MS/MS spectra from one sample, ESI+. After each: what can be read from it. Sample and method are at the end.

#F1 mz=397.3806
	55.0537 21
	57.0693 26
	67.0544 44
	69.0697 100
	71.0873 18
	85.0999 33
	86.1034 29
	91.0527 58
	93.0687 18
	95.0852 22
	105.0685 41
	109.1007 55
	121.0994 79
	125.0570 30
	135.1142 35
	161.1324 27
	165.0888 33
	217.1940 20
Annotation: Ion formula probably C29H49+. RT 950 s.

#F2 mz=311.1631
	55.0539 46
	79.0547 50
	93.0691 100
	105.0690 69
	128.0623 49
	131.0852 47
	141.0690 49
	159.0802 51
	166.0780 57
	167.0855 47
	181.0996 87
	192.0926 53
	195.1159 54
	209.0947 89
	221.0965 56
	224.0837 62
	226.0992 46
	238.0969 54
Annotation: Ion formula probably C20H23O3+. RT 953 s.
Annotated peaks: 55.0539: C4H7+ | 79.0547: C6H7+ | 93.0691: C7H9+ | 105.0690: C8H9+ | 128.0623: C10H8+• | 131.0852: C10H11+ | 141.0690: C11H9+ | 159.0802: C11H11O+ | 166.0780: C13H10+• | 167.0855: C13H11+ | 192.0926: C15H12+• | 221.0965: C16H13O+ (C4H10O2 lost) | 224.0837: C15H12O2+• | 226.0992: C15H14O2+•

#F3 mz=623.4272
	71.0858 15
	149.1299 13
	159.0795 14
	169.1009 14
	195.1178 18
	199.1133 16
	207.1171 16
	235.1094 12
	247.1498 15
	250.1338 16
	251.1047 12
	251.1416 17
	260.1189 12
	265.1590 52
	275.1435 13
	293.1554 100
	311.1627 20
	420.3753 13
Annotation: Small ions: 169.1009 C13H13+, 71.0858 C5H11+. RT 967 s.

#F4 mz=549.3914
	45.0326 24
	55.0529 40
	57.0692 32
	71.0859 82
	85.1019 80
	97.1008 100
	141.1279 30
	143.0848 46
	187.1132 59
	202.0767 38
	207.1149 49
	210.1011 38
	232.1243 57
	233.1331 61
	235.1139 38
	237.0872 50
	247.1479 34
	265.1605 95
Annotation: Small ions: 141.1279 C9H17O+, 97.1008 C7H13+, 85.1019 C6H13+, 71.0859 C5H11+, 57.0692 C4H9+. RT 978 s.

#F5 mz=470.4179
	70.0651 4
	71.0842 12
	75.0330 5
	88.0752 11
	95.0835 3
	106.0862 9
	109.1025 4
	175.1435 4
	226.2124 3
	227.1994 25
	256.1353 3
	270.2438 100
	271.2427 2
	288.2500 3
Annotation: Candidate ion formulas, none certain: C28H56NO4+ (41% of fragment height). If C28H56NO4+: fragment formulas: 270.2438 C16H32NO2+, 106.0862 C4H12NO2+, 88.0752 C4H10NO+. RT 980 s.

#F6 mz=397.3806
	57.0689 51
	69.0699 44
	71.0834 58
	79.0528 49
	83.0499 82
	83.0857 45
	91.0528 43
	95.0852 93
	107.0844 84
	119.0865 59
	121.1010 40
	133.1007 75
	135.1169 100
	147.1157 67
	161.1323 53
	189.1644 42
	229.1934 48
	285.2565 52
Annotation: The ion is C29H49+. RT 1023 s.

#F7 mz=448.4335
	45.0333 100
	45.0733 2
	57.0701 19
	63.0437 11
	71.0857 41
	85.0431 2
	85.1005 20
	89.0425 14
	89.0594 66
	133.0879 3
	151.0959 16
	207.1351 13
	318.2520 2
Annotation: Ion C26H58NO4+, likely [M+NH4]+ of C26H54O4; structure open. RT 1046 s.
Annotated peaks: 45.0333: C2H5O+ | 57.0701: C4H9+ | 63.0437: C2H7O2+ | 71.0857: C5H11+ | 85.1005: C6H13+ | 151.0959: C6H15O4+
Chance of each structure for C26H54O4 [M+NH4]+: 2-[2-(2-icosoxyethoxy)ethoxy]ethanol, CCCCCCCCCCCCCCCCCCCCOCCOCCOCCO (0.43) | 1-[2-[2-(2-decoxyethoxy)ethoxy]ethoxy]decane, CCCCCCCCCCOCCOCCOCCOCCCCCCCCCC (0.05) | CC(C)CCCC(C)CCCC(C)CCCC(C)CCOCCOCCOCCO (0.03) | none of these (0.49)

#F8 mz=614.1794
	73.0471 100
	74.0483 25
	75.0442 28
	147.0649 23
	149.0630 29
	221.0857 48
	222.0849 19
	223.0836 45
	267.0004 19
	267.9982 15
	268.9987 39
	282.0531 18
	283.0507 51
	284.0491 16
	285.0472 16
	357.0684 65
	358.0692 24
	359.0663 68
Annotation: Small ions: 75.0442 C3H7O2+. RT 1096 s.

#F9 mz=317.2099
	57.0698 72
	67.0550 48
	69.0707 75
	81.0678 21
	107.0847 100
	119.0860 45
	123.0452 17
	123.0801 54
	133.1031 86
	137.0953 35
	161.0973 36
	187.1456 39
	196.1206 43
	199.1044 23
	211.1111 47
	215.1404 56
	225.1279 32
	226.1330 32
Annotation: Ion C20H29O3+, likely [M+H]+ of C20H28O3; structure open. RT 1369 s.

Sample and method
Organism: Sandwithia guyanensis
MS platform: 6520 Quadrupole Time-of-Flight LC/MS
Study design: Untargeted LC-MS/MS profiling of a Sandwithia guyanensis bark extract and its chromatographic fractions. The runs are fractions of one extract, so no group comparison is designed.
Preparation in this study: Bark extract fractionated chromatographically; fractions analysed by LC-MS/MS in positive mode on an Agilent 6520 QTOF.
Material: bark
Fraction: F14
Dataset: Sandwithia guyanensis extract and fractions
